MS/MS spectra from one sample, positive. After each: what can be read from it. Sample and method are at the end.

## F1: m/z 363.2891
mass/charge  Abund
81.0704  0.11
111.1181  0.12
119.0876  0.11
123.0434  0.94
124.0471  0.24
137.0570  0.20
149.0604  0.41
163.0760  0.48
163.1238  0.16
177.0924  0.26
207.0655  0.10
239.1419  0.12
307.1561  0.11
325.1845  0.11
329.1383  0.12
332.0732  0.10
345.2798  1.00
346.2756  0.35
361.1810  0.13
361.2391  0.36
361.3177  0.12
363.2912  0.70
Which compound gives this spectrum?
The ion is C23H39O3+. Retention time: 8.2 min.

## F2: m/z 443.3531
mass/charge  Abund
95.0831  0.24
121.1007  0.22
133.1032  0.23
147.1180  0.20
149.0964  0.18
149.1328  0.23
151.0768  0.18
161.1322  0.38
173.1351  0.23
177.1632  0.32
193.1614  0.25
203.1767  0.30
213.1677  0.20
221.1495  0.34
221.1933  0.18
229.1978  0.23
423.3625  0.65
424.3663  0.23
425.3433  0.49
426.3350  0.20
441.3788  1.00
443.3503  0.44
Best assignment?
The ion is C29H47O3+. Much of the strong signal is not assigned to this ion. Retention time: 8.5 min.

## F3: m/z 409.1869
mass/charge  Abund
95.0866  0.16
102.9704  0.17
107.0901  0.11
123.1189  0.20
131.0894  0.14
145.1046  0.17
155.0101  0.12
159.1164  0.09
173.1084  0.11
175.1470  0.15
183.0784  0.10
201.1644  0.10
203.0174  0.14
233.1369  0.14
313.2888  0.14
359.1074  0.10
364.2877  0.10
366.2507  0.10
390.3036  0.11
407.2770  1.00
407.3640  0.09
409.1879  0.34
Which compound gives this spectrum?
Fragments with one fitting formula: 173.1084 C11H13N2+, 95.0866 C7H11+. Retention time: 8.5 min.

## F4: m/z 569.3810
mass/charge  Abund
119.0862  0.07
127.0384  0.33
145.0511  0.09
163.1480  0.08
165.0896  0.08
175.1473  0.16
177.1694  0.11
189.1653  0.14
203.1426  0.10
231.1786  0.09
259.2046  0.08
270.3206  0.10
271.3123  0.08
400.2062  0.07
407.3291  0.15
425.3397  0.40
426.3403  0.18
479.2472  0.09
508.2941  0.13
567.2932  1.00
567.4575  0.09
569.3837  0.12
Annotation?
Precursor loses C6H10O5 to 407.3291. Fragments with one fitting formula: 163.1480 C12H19+, 119.0862 C9H11+. Retention time: 8.8 min.

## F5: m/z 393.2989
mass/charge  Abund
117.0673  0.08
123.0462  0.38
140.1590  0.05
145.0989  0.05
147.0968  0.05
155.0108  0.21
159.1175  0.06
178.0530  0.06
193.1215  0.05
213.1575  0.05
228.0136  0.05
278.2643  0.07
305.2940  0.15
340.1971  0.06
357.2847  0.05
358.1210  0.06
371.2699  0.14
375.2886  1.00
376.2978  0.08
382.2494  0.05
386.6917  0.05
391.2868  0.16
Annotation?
Tentative composition C24H41O4+. Retention time: 8.8 min.

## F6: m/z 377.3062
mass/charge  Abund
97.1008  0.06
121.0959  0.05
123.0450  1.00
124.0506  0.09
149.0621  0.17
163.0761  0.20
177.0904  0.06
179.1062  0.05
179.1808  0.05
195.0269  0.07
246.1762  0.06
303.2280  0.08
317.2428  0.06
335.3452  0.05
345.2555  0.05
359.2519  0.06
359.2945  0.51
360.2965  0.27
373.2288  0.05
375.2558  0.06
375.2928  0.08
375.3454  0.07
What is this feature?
C24H41O3+; most likely C24H40O3 as [M+H]+. No structure assigned. Confidence 0.84. Retention time: 8.8 min.
Assigned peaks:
  97.1008: C7H13+
  123.0450: C7H7O2+
  163.0761: C10H11O2+
  179.1808: C13H23+
  359.2945: C24H39O2+ loss of H2O

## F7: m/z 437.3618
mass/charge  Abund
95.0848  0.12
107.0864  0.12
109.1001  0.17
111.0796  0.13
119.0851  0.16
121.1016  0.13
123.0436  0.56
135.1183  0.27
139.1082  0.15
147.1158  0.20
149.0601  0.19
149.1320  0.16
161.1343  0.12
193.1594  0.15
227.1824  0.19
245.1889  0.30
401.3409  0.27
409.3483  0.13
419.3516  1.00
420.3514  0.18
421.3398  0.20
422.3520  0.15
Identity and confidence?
Tentative composition C27H49O4+. Retention time: 8.9 min.

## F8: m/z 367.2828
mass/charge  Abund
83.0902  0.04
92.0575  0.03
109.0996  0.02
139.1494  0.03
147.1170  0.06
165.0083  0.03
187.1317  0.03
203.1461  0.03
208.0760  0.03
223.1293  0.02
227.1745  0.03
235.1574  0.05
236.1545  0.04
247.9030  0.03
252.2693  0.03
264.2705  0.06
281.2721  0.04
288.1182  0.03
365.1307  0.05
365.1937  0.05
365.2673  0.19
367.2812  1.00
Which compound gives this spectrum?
Fragments with one fitting formula: 147.1170 C11H15+, 139.1494 C10H19+. Retention time: 9.0 min.

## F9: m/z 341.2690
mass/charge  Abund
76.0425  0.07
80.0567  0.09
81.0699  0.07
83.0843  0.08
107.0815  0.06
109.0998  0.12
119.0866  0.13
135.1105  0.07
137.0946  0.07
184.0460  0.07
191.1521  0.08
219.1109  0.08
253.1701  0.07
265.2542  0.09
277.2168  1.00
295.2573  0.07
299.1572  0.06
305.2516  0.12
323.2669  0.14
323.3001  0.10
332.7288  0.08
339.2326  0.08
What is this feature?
C20H37O4+; most likely C20H36O4 as [M+H]+. No structure assigned. Confidence 0.72. Retention time: 9.3 min.
Assigned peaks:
  81.0699: C6H9+
  119.0866: C9H11+
  265.2542: C18H33O+ loss of C2H4O3
  277.2168: C18H29O2+ loss of C2H8O2

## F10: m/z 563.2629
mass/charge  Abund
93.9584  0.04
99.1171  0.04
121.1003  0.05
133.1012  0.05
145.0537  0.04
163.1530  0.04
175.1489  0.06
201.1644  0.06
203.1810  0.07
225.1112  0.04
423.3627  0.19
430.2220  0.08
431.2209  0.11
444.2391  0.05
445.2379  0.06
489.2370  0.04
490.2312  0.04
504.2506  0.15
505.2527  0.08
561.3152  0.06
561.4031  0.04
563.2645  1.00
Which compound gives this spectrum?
Tentative composition C31H40NaO8+. Retention time: 9.5 min.

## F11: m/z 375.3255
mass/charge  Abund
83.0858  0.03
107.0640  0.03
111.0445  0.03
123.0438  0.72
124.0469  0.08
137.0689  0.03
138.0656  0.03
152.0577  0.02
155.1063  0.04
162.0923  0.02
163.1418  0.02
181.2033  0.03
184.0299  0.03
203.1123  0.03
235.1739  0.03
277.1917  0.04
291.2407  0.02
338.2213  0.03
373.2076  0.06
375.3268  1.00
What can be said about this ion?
Tentative composition C25H43O2+. A better scan would help confirm this. Confidence 0.79. Retention time: 9.6 min.
Structure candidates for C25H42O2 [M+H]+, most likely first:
  octadecyl benzoate, CCCCCCCCCCCCCCCCCCOC(=O)c1ccccc1: 7%
  16-methylheptadecyl benzoate, CC(C)CCCCCCCCCCCCCCCOC(=O)c1ccccc1: 5%
  something else: 88%
Assigned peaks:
  83.0858: C6H11+
  123.0438: C7H7O2+
  375.3268: C25H43O2+ precursor

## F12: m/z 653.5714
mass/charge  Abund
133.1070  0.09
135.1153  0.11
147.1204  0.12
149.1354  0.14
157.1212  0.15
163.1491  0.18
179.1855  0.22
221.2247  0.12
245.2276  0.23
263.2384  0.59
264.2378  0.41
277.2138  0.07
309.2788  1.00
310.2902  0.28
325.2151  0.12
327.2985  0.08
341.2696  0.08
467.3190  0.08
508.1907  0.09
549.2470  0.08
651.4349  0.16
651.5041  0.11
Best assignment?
Tentative composition C40H77O6+. Confidence 0.84. Retention time: 9.8 min.
Assigned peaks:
  163.1491: C12H19+
  245.2276: C18H29+
  263.2384: C18H31O+
  309.2788: C20H37O2+
  341.2696: C20H37O4+

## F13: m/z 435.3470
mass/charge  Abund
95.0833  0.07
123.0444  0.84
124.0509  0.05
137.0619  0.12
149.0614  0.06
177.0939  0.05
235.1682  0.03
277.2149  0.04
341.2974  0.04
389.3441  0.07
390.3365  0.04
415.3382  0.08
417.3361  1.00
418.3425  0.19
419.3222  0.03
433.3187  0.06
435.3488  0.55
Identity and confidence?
C27H47O4+; most likely C27H46O4 as [M+H]+. No structure assigned. Confidence 0.77. Retention time: 10.0 min.
Assigned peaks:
  123.0444: C7H7O2+
  389.3441: C26H45O2+ loss of CH2O2
  417.3361: C27H45O3+ loss of H2O
  435.3488: C27H47O4+ precursor

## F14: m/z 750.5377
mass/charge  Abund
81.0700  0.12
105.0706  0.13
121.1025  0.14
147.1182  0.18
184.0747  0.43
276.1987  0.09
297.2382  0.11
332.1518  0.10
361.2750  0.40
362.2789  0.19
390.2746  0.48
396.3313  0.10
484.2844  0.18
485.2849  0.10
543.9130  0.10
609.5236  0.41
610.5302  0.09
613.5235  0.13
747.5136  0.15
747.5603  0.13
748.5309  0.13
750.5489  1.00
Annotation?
Precursor loses C2H8NO4P to 609.5236. Fragments with one fitting formula: 147.1182 C11H15+, 121.1025 C9H13+, 105.0706 C8H9+, 81.0700 C6H9+. Retention time: 10.1 min.

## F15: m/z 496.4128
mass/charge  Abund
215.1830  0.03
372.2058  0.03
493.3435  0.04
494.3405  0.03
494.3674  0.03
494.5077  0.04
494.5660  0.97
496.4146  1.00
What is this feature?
Tentative composition C31H55NNaO2+. This ion alone may not settle the call. Retention time: 10.8 min.

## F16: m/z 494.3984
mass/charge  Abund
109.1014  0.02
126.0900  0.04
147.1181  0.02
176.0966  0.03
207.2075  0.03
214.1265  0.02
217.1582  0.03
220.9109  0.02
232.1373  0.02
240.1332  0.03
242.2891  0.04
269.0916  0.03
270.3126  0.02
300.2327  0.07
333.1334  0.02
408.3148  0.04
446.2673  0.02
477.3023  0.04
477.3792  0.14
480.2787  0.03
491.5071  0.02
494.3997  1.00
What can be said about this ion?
Fragments with one fitting formula: 147.1181 C11H15+, 109.1014 C8H13+. Retention time: 11.1 min.

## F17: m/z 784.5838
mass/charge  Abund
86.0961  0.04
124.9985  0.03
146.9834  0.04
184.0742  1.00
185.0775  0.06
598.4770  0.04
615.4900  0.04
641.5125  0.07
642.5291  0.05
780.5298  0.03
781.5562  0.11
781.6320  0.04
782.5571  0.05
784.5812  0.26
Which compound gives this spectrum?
Likely the lipid PC 36:3 (C44H82NO8P, [M+H]+). Confidence 0.80. Retention time: 13.0 min.
Assigned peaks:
  184.0742: C5H15NO4P+
  784.5812: C44H83NO8P+ precursor

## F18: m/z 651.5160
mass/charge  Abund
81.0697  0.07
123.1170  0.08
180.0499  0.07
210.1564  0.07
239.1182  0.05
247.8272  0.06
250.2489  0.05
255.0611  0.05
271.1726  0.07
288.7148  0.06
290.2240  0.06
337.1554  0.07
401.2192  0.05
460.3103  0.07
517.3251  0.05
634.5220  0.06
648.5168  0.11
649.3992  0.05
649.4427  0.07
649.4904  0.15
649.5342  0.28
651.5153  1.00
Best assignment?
Fragments with one fitting formula: 123.1170 C9H15+, 81.0697 C6H9+. Retention time: 13.3 min.

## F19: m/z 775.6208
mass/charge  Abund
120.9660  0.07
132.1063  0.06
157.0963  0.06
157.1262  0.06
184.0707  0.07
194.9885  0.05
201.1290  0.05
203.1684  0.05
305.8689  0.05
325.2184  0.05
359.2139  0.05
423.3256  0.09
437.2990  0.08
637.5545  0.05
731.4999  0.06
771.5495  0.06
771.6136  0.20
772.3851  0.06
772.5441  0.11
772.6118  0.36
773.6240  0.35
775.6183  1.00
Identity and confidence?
No annotation. Retention time: 13.6 min.

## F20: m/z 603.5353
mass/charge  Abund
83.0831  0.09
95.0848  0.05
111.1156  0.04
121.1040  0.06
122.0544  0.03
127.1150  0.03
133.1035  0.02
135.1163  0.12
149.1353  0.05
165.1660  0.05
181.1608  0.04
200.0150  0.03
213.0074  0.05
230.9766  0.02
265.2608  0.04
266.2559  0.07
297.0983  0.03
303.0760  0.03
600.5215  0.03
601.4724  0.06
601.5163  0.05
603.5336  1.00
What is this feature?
Tentative composition C39H71O4+. Retention time: 14.1 min.

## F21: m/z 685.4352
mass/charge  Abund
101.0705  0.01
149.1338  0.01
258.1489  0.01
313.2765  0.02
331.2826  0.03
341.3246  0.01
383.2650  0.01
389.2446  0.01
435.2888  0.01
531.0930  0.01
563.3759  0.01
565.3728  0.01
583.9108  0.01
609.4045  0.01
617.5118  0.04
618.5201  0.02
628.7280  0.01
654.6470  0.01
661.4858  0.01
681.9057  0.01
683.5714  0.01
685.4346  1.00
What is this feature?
Fragments with one fitting formula: 149.1338 C11H17+, 101.0705 C4H9N2O+. Retention time: 14.5 min.

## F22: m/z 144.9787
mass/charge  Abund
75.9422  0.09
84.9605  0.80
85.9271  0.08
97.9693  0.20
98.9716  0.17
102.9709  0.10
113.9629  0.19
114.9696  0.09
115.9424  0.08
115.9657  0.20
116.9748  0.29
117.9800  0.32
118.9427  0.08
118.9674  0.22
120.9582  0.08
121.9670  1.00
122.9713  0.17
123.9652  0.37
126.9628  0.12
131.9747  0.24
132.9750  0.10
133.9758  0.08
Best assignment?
Likely inorganic or metal-containing ion. Confidence 0.65. Retention time: 15.0 min.

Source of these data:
Source: Mus musculus
Instrument: maXis
Antibiotics: none
Material: feces
Time: 5 months
Treatment: normal chow diet
Method: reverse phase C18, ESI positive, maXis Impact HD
Extract: ethanol-water (9:1)
Health: FVB none
Strain: FVB
Data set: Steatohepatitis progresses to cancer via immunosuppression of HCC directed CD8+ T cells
